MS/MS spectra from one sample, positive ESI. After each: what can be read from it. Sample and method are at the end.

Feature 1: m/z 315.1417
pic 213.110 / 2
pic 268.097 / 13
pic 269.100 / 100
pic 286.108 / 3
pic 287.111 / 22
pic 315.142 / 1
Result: Formula candidates: C19H23O2S+ (69% of fragment height); C13H24NaO7+ (75% of fragment height). Precursor loses C2H4 to 287.111, C2H6O to 269.100. Retention time: 580 s.

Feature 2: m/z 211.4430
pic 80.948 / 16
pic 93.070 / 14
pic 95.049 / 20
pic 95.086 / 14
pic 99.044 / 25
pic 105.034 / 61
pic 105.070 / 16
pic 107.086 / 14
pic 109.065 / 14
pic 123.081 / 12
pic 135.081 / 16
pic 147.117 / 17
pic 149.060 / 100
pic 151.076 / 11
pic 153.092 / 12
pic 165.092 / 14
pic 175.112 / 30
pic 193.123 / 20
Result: Unassigned. Retention time: 441 s.

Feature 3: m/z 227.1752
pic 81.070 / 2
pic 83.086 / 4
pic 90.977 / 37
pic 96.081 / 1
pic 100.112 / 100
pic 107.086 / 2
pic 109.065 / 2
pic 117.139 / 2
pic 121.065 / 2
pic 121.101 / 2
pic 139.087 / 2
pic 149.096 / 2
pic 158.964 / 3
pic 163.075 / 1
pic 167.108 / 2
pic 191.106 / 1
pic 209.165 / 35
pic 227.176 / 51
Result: [M+H]+ of C12H22N2O2; best candidate, uncertain: 1,8-diazacyclotetradecane-2,7-dione, O=C1CCCCC(=O)NCCCCCCN1. (p = 0.64). Retention time: 433 s.
Fragment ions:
227.176: precursor
209.165: C12H21N2O+ (loss of H2O)
100.112: C6H14N+ (loss of C6H9NO2)
Possible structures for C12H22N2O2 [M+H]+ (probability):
0.64 1,8-diazacyclotetradecane-2,7-dione, O=C1CCCCC(=O)NCCCCCCN1
0.36 other

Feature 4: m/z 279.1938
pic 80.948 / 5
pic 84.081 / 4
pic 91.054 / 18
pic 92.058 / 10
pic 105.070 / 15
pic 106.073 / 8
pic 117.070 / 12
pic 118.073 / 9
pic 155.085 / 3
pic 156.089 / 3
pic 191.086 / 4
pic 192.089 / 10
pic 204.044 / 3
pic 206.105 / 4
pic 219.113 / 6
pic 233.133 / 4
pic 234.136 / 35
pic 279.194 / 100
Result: Composition C20H24N+; not identified further. What was isolated is the M+1 isotope of that ion. Retention time: 451 s.

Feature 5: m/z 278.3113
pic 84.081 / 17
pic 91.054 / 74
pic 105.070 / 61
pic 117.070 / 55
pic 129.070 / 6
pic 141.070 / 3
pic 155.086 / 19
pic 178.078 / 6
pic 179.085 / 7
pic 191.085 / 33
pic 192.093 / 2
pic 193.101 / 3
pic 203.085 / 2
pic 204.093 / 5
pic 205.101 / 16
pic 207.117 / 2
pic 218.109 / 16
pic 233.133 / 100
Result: No annotation. Retention time: 437 s.

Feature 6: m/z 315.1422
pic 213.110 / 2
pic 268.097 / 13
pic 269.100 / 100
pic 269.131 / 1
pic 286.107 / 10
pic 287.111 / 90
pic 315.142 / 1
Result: Formula candidates: C13H24NaO7+ (73% of fragment height). Precursor loses C2H4 to 287.111, C2H6O to 269.100. Retention time: 623 s.

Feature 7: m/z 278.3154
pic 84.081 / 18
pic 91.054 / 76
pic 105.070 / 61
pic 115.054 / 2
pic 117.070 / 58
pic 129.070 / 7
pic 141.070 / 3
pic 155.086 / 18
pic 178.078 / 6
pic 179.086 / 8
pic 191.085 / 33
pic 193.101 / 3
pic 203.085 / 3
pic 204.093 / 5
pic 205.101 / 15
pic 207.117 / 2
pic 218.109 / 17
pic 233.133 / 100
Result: Unknown. Retention time: 437 s.

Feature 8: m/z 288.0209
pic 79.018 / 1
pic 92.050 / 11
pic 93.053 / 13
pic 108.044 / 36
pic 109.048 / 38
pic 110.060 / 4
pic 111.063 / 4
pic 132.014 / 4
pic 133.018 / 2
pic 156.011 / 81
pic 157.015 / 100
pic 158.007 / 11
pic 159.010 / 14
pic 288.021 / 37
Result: [M+H]+ of C10H10ClN3O3S; best candidate, uncertain: Cc1onc(NS(=O)(=O)c2ccc(N)cc2)c1Cl. (p = 0.65). Retention time: 302 s.
Fragment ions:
288.021: precursor
159.010: C6H7O3S+ (loss of C4H4ClN3)
156.011: C6H6NO2S+ (loss of C4H5ClN2O)
110.060: C6H8NO+ (loss of C4H3ClN2O2S)
108.044: C6H6NO+ (loss of C4H5ClN2O2S)
92.050: C6H6N+ (loss of C4H5ClN2O3S)
Possible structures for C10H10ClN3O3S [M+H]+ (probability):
0.65 Cc1onc(NS(=O)(=O)c2ccc(N)cc2)c1Cl
0.35 other

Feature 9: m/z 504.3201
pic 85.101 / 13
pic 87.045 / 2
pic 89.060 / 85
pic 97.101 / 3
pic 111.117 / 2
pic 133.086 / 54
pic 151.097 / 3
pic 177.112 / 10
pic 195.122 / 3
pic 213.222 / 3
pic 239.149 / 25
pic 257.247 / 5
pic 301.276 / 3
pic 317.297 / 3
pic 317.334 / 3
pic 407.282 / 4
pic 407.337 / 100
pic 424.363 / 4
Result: Likely C12-alkyl-5-ethoxy-sulfate, CCCCCCCCCCCCOCCOCCOCCOCCOCCOS(=O)(=O)O or a close isomer (C22H46O9S, [M+NH4]+). Likely class: Organic sulfuric acids and derivatives. (p = 0.74). Retention time: 526 s.
Fragment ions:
407.337: C22H47O6+ (loss of H3NO3S)
407.282: C21H43O5S+ (loss of CH7NO4)
257.247: C16H33O2+
239.149: C10H23O6+
177.112: C8H17O4+
133.086: C6H13O3+
89.060: C4H9O2+
85.101: C6H13+
Possible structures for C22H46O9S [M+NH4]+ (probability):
0.74 C12-alkyl-5-ethoxy-sulfate, CCCCCCCCCCCCOCCOCCOCCOCCOCCOS(=O)(=O)O
0.26 other

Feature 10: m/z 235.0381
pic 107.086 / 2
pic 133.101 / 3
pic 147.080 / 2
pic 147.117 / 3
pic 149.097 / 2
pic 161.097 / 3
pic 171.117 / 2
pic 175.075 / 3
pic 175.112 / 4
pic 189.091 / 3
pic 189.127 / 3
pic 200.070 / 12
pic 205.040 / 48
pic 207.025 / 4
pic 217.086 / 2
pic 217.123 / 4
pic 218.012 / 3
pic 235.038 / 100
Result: C10H8ClN4O+; most likely C10H7ClN4O as [M+H]+. No structure assigned. Retention time: 303 s.

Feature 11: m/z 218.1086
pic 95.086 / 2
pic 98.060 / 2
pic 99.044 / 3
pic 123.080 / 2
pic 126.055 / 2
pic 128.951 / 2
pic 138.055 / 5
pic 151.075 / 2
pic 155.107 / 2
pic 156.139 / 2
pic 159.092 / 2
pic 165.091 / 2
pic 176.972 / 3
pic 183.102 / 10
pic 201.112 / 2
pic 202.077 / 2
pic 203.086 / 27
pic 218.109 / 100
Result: Low-mass fragments fit 156.139 C9H18NO+, 155.107 C9H15O2+. Retention time: 436 s.

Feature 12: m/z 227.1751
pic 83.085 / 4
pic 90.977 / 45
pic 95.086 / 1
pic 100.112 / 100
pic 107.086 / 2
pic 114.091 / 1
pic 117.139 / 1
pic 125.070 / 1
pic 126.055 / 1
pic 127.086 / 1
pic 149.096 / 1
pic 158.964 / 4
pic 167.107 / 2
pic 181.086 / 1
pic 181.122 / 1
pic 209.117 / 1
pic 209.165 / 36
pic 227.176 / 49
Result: [M+H]+ of C12H22N2O2; best candidate, uncertain: 1,8-diazacyclotetradecane-2,7-dione, O=C1CCCCC(=O)NCCCCCCN1. (p = 0.65). Retention time: 574 s.
Fragment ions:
227.176: precursor
209.165: C12H21N2O+ (loss of H2O)
100.112: C6H14N+ (loss of C6H9NO2)
83.085: C6H11+ (loss of C6H12N2O2)
Possible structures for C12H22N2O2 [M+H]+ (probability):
0.65 1,8-diazacyclotetradecane-2,7-dione, O=C1CCCCC(=O)NCCCCCCN1
0.35 other

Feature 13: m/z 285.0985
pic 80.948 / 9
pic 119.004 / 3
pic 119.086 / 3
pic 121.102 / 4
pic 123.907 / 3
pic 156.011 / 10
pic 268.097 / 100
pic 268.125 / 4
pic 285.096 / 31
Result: Formula candidates: C14H13N4O3+ (54% of fragment height). Retention time: 577 s.

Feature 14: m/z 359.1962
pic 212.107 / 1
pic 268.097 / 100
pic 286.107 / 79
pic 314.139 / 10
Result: Best ion formula, uncertain: C20H27N2O4+. Some main peaks are unassigned, so the spectrum may be mixed. Retention time: 578 s.

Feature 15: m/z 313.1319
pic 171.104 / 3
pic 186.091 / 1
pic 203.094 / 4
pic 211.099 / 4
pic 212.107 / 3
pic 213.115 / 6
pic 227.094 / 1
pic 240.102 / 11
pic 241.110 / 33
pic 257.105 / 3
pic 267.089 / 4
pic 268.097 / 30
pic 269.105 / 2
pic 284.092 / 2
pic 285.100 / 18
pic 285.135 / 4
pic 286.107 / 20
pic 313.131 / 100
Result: Formula candidates: C12H25O7S+ (75% of fragment height). Precursor loses C2H4 to 285.100, C2H6O to 267.089. Retention time: 575 s.

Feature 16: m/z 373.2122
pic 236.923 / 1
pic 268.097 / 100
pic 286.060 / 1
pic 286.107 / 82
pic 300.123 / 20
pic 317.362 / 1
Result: Formula candidates: C21H29N2O4+ (51% of fragment height). Retention time: 534 s.

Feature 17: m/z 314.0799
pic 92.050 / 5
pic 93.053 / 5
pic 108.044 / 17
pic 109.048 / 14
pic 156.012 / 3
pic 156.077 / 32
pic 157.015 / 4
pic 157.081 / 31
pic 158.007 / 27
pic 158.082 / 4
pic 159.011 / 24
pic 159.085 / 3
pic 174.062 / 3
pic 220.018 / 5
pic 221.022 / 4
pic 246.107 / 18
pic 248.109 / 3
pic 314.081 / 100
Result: Low-mass fragments fit 156.077 C6H10N3O2+, 108.044 C6H6NO+, 92.050 C6H6N+. Retention time: 379 s.

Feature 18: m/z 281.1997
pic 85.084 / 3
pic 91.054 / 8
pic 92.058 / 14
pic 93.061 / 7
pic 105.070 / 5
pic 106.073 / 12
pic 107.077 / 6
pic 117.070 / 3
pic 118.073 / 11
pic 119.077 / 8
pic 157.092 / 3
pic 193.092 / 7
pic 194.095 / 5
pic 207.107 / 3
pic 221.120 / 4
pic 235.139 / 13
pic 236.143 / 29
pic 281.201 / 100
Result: Precursor loses C2H7N to 236.143. Low-mass fragments fit 117.070 C9H9+, 105.070 C8H9+, 91.054 C7H7+. Retention time: 435 s.

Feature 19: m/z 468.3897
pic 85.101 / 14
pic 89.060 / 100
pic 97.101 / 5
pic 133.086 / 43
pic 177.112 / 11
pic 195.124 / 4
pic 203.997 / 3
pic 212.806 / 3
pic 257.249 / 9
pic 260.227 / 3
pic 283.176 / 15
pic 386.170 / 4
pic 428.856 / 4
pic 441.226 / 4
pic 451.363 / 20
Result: C24H54NO7+; most likely C24H50O7 as [M+NH4]+. No structure assigned. Likely class: Organooxygen compounds. (p = 0.81). Retention time: 516 s.
Fragment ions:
451.363: C24H51O7+ (loss of NH3)
283.176: C12H27O7+ (loss of C12H27N)
257.249: C16H33O2+
97.101: C7H13+
85.101: C6H13+
Possible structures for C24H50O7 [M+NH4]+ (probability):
0.38 Hexaethylene glycol monododecyl ether, CCCCCCCCCCCCOCCOCCOCCOCCOCCOCCO
0.05 CCCCCCCCCCC(C)OCCOCCOCCOCCOCCOCCO (in silico)
0.57 other

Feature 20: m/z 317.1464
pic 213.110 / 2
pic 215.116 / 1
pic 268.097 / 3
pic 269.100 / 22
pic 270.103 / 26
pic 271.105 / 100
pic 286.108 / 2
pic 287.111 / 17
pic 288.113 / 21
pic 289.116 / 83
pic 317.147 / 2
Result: Formula candidates: C18H19F2N2O+ (65% of fragment height). Precursor loses C2H4 to 289.116, C2H6O to 271.105. Retention time: 576 s.

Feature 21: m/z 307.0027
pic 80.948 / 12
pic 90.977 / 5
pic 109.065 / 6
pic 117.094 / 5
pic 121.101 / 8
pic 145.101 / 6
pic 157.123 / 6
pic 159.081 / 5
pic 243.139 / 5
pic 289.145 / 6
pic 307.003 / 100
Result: Composition C10H9ClN4NaO2S+; not identified further. This ion alone may not settle the call. Retention time: 307 s.

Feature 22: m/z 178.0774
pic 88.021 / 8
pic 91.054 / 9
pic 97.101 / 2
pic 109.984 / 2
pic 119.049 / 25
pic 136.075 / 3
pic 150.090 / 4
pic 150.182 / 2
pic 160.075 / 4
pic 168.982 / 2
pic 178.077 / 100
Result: No confident match or formula. Retention time: 437 s.

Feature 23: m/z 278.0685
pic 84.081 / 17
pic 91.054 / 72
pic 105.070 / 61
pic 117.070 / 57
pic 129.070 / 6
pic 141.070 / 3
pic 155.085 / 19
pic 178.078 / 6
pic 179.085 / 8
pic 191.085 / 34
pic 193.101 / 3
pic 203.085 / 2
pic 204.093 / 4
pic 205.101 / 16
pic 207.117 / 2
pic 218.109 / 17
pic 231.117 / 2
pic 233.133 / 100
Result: Low-mass fragments fit 129.070 C10H9+, 117.070 C9H9+, 105.070 C8H9+, 91.054 C7H7+, 84.081 C5H10N+. Retention time: 438 s.

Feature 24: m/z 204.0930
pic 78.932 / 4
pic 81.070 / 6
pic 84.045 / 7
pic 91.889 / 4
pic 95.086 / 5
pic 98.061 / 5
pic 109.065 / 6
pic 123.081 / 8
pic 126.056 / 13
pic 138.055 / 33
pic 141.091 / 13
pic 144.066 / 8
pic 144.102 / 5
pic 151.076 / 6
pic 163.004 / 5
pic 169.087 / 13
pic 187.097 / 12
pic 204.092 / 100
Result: Low-mass fragments fit 144.102 C7H14NO2+, 141.091 C8H13O2+. Retention time: 438 s.

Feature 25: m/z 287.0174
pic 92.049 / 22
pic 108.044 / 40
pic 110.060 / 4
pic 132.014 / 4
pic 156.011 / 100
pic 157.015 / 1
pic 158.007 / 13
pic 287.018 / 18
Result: Low-mass fragments fit 108.044 C6H6NO+. Retention time: 301 s.

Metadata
MS platform: Q Exactive
Study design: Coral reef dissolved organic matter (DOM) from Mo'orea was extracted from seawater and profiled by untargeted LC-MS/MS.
Sample: run type: pooled QC; method: Q Exactive LC-MS/MS, PPL extract
Data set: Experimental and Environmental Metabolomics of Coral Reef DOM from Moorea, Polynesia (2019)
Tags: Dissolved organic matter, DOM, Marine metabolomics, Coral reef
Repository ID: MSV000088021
